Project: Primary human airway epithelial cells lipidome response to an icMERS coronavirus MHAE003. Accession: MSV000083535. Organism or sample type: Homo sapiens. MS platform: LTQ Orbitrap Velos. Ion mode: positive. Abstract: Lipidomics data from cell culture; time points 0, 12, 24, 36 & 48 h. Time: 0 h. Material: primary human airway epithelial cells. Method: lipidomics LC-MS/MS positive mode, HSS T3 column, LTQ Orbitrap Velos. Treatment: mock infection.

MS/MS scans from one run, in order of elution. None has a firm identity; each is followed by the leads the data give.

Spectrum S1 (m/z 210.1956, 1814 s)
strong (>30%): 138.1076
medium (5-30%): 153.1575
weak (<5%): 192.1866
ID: Composition C12H24N3+; not identified further. This scan alone may not settle the call. Much of the strong signal is not assigned to this ion.

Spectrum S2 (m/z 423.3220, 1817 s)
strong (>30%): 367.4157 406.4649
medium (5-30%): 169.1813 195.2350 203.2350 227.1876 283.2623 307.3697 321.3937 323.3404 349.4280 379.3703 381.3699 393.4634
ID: Tentative composition C27H44NaO2+. This ion alone may not settle the call.

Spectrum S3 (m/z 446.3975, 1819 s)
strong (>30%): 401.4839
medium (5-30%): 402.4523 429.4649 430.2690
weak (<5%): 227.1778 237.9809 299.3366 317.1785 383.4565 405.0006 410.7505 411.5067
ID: Tentative composition C29H52NO2+. This scan alone may not settle the call. Much of the strong signal is not assigned to this ion.

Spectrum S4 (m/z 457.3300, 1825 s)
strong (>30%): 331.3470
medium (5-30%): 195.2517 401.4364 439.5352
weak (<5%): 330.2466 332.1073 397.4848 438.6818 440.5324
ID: Tentative composition C29H45O4+. This scan alone may not settle the call. Much of the strong signal is not assigned to this ion.

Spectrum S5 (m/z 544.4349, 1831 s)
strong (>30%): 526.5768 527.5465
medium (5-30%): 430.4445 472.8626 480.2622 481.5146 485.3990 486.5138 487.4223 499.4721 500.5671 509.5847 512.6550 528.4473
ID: Tentative composition C34H58NO4+. This scan alone may not settle the call. Much of the strong signal is not assigned to this ion.

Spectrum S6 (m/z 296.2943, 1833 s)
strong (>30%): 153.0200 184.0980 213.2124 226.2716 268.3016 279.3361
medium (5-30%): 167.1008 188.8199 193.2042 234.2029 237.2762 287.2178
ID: Tentative composition C19H38NO+. This scan alone may not settle the call. Much of the strong signal is not assigned to this ion.

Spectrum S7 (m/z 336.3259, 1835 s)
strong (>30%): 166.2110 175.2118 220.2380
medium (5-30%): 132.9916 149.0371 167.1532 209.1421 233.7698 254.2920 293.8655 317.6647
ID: Tentative composition C22H42NO+. This scan alone may not settle the call. Much of the strong signal is not assigned to this ion.

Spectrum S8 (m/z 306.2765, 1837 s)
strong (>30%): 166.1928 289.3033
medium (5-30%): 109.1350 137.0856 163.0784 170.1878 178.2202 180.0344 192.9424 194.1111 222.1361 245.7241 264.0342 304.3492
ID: Tentative composition C18H37NNaO+. This ion alone may not settle the call. Much of the strong signal is not assigned to this ion.

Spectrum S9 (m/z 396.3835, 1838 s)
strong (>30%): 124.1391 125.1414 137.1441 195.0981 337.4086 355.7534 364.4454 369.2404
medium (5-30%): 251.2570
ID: Tentative composition C25H50NO2+. This scan alone may not settle the call. Much of the strong signal is not assigned to this ion.

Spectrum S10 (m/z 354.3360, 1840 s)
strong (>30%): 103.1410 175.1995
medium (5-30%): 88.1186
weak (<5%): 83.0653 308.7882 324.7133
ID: Tentative composition C22H44NO2+. Much of the strong signal is not assigned to this ion.

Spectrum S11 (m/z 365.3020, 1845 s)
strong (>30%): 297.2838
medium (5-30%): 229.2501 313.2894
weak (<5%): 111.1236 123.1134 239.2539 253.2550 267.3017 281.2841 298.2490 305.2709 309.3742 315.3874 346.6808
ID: Tentative composition C23H41O3+. This scan alone may not settle the call.

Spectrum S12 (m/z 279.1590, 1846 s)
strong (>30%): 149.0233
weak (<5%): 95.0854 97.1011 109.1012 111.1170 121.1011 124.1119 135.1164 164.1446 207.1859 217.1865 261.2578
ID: [M+H]+ of C16H22O4; a weak lead is Dibutyl phthalate, CCCCOC(=O)c1ccccc1C(=O)OCCCC or something close to it. Confidence 0.51.
Possible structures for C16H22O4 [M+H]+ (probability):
  0.51 Dibutyl phthalate, CCCCOC(=O)c1ccccc1C(=O)OCCCC
  0.07 Diisobutyl phthalate, CC(C)COC(=O)c1ccccc1C(=O)OCC(C)C
  0.05 MEHP, CCCCC(CC)COC(=O)c1ccccc1C(=O)O
  0.37 other
Annotated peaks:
  m/z 149.0233 C8H5O3+

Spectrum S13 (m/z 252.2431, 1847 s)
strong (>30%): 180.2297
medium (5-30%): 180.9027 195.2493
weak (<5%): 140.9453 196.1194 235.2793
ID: Composition C15H30N3+; not identified further. This scan alone may not settle the call. Much of the strong signal is not assigned to this ion.

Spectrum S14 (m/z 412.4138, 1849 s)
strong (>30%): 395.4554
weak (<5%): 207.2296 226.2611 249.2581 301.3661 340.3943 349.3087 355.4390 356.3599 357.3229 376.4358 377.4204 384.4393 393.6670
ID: Tentative composition C26H54NO2+. Much of the strong signal is not assigned to this ion.

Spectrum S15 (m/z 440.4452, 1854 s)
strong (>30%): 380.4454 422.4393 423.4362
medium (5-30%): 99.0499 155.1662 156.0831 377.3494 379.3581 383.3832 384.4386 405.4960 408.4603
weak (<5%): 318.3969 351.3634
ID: Tentative composition C28H58NO2+.

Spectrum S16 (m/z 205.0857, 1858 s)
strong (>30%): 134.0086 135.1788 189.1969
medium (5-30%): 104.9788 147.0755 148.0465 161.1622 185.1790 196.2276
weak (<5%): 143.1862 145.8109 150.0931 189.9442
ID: Composition C12H13O3+; not identified further. This scan alone may not settle the call. Much of the strong signal is not assigned to this ion.

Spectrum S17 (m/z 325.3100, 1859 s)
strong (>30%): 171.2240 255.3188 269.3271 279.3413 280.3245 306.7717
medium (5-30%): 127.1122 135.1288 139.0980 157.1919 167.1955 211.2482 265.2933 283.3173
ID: Composition C21H41O2+; not identified further. This scan alone may not settle the call. Much of the strong signal is not assigned to this ion.

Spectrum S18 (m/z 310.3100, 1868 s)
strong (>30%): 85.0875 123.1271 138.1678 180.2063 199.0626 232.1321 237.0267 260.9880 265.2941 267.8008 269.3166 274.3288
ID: Tentative composition C20H40NO+. This scan alone may not settle the call. Much of the strong signal is not assigned to this ion.

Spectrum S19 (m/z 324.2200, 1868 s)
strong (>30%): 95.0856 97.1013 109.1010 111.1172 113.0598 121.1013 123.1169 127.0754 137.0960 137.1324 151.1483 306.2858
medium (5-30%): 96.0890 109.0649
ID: By mass alone: 151.1483 C11H19+, 137.1324 C10H17+, 123.1169 C9H15+, 121.1013 C9H13+, 111.1172 C8H15+, 109.1010 C8H13+, 97.1013 C7H13+, 95.0856 C7H11+. Formula candidates: C15H34NO4S+, score 0.12. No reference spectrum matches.

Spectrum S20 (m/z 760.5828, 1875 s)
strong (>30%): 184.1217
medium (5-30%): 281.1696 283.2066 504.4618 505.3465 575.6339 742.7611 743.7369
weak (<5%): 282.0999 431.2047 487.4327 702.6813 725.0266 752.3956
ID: Tentative composition C42H83NO8P+. This scan alone may not settle the call. Much of the strong signal is not assigned to this ion.

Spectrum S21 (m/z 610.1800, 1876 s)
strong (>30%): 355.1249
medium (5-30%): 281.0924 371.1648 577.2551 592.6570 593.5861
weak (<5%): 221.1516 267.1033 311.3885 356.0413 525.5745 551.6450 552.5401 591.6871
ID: Reads as siloxane background ion. This scan alone may not settle the call. Confidence 0.93.

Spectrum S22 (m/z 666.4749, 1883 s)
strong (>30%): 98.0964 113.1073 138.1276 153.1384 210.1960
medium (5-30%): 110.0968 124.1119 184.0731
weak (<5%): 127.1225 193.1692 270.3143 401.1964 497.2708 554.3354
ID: By mass alone: 153.1384 C9H17N2+, 138.1276 C9H16N+, 124.1119 C8H14N+, 113.1073 C6H13N2+, 110.0968 C7H12N+, 98.0964 C6H12N+. No confident formula. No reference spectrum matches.

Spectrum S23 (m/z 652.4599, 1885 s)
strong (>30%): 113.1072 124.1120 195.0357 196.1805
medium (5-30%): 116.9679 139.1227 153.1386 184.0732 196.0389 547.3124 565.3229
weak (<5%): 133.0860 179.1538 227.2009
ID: By mass alone: 153.1386 C9H17N2+, 139.1227 C8H15N2+, 124.1120 C8H14N+, 113.1072 C6H13N2+. No confident formula. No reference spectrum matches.

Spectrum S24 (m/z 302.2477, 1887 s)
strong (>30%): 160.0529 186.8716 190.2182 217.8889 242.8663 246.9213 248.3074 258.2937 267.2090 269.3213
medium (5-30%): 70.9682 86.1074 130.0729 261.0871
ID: Tentative composition C20H32NO+. This scan alone may not settle the call. Much of the strong signal is not assigned to this ion.

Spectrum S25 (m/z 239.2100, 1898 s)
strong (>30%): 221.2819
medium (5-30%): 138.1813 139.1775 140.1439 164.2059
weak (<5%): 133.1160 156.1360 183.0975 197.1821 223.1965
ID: Tentative composition C14H27N2O+. This scan alone may not settle the call. Much of the strong signal is not assigned to this ion.

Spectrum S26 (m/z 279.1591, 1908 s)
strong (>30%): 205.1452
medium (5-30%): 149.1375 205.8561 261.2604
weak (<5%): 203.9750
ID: Tentative composition C16H23O4+. This scan alone may not settle the call.

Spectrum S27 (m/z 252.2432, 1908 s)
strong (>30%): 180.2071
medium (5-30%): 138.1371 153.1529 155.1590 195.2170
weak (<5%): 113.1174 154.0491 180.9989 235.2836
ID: Composition C15H30N3+; not identified further. This scan alone may not settle the call. Much of the strong signal is not assigned to this ion.

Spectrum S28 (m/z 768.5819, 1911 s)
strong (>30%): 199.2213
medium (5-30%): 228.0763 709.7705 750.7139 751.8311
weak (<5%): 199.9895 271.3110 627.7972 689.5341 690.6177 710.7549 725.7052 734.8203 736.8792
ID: Tentative composition C40H82NO12+. This scan alone may not settle the call. Much of the strong signal is not assigned to this ion.

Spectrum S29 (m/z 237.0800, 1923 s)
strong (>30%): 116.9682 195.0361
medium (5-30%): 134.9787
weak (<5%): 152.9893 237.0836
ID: Likely calcium adduct ion: CaC8H21O3S+. Confidence 0.93.
